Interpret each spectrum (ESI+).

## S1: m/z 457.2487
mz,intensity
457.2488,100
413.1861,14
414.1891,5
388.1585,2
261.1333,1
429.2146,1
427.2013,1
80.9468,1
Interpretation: Ion C29H33N2O3+, likely [M+H]+ of C29H32N2O3; structure open. Likely class: Benzopyrans. A better scan would help confirm this. It comes off at 367 s.
Peak formulas, by exact mass: 457.2488 precursor | 427.2013 C27H27N2O3+ (loss of C2H6) | 413.1861 C26H25N2O3+ (loss of C3H8)

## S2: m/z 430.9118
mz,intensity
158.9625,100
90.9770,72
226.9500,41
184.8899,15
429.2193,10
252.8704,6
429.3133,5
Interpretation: Likely salt cluster ion: C6H6O12Na7+. It comes off at 576 s.

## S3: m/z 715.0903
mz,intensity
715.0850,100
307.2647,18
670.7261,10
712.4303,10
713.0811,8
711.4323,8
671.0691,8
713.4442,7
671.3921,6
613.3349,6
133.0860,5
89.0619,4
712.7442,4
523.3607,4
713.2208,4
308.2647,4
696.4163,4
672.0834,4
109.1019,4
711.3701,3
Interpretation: Losses from the precursor: HNCO to 672.0834. Fragments with one fitting formula: 133.0860 C6H13O3+. Possible markers: 133.0860 (polyethylene glycol unit). No confident formula. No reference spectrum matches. It comes off at 381 s.

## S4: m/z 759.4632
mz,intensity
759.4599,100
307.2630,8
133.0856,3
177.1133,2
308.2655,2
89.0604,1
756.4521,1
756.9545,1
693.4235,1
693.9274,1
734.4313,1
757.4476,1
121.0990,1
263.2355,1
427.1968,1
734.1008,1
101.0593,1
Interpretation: Fragments with one fitting formula: 133.0856 C6H13O3+, 101.0593 C5H9O2+. Possible markers: 133.0856 (polyethylene glycol unit). No confident formula. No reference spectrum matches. It comes off at 389 s.

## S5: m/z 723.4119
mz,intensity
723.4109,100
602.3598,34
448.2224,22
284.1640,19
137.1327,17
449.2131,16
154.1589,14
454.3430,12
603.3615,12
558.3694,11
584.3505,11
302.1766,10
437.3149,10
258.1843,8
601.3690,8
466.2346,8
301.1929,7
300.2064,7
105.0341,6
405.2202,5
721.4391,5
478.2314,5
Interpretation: Ion C43H55N4O6+, likely [M+H]+ of C43H54N4O6; structure open. It comes off at 359 s.
Peak formulas, by exact mass: 723.4109 precursor | 584.3505 C41H46NO2+ | 558.3694 C35H48N3O3+ | 478.2314 C27H32N3O5+ | 454.3430 C28H44N3O2+ | 448.2224 C26H30N3O4+ | 437.3149 C28H41N2O2+ | 405.2202 C30H29O+ | 302.1766 C21H22N2+• | 300.2064 C18H26N3O+ | 284.1640 C18H22NO2+ | 258.1843 C17H24NO+ | 154.1589 C10H20N+ | 137.1327 C10H17+ | 105.0341 C7H5O+

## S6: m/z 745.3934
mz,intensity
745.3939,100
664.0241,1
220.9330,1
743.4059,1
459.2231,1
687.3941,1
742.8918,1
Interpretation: Tentative composition C43H54N4NaO6+. This ion alone may not settle the call. It comes off at 360 s.

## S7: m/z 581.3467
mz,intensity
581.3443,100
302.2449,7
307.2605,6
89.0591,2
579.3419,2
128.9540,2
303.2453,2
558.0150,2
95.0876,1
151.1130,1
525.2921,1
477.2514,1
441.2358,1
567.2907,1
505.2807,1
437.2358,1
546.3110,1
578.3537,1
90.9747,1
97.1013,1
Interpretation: Tentative composition C33H50NaO7+. A better scan would help confirm this. It comes off at 447 s.

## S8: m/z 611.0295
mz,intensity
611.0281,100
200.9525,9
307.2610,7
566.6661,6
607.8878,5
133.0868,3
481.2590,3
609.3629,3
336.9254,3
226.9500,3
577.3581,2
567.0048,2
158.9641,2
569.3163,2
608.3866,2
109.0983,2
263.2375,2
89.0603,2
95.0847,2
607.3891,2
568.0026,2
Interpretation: Likely inorganic or metal-containing ion. A better scan would help confirm this. It comes off at 446 s.

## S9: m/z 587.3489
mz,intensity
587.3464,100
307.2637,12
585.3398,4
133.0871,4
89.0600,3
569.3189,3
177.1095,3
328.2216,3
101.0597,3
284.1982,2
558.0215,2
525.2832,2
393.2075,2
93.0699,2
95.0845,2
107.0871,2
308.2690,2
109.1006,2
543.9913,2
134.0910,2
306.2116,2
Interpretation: Fragments with one fitting formula: 109.1006 C8H13+, 101.0597 C5H9O2+, 93.0699 C7H9+, 89.0600 C4H9O2+. Possible markers: 89.0600 (polyethylene glycol unit). No confident formula. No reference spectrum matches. It comes off at 395 s.

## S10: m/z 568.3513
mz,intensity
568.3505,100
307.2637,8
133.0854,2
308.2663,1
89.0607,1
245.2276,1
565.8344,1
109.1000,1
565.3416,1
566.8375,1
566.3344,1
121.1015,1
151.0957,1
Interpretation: Fragments with one fitting formula: 133.0854 C6H13O3+, 121.1015 C9H13+. Possible markers: 133.0854 (polyethylene glycol unit). No confident formula. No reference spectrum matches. It comes off at 406 s.

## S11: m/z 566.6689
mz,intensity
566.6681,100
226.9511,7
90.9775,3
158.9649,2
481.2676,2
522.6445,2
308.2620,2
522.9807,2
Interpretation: Likely inorganic or metal-containing ion. It comes off at 450 s.

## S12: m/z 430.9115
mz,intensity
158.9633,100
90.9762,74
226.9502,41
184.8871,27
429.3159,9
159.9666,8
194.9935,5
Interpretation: Likely salt cluster ion: C6H6O12Na7+. It comes off at 573 s.

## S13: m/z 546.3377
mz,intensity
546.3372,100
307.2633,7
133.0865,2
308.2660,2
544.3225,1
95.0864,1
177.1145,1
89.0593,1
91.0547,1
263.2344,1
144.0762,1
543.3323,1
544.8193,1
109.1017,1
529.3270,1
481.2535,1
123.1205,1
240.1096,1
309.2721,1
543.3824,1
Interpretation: Fragments with one fitting formula: 144.0762 C5H10N3O2+, 89.0593 C4H9O2+. No confident formula. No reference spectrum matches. It comes off at 406 s.

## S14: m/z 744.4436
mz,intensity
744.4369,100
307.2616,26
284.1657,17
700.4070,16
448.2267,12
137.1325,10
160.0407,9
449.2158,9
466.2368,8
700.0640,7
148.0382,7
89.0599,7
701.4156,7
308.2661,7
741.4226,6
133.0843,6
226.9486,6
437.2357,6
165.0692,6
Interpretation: Fragments with one fitting formula: 137.1325 C10H17+, 89.0599 C4H9O2+. Possible markers: 89.0599 (polyethylene glycol unit). No confident formula. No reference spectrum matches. It comes off at 386 s.

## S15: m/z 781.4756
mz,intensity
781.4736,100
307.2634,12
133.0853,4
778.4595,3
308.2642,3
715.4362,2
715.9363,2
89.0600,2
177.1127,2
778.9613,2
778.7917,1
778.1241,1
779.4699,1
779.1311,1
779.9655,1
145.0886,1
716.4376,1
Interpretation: Tentative composition C42H69O13+. A better scan would help confirm this. It comes off at 392 s.
Peak formulas, by exact mass: 307.2634 C20H35O2+ | 177.1127 C8H17O4+ | 133.0853 C6H13O3+ | 89.0600 C4H9O2+
Ranked candidates for C42H68O13 [M+H]+: Saikosaponin A, CC1OC(OC2CCC3(C)C(CCC4(C)C3C=CC35OCC6(CCC(C)(C)CC63)C(O)CC45C)C2(C)CO)C(O)C(OC2OC(CO)C(O)C(O)C2O)C1O 0.30 | none of these 0.70

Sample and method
Source given for the study: Marine Sediment
Instrument: impact
Study design: Marine reef sediment samples were extracted with methanol and profiled by untargeted LC-MS/MS for a molecular networking survey. No experimental treatment groups are defined; samples are environmental sediments with solvent blanks and standard mixes.
Run details: extract: 50% methanol; material: marine reef sediment; method: C18 RP-UHPLC, positive mode, Bruker maXis Impact
Dataset: SEED Sediment Samples Dec 2018
MassIVE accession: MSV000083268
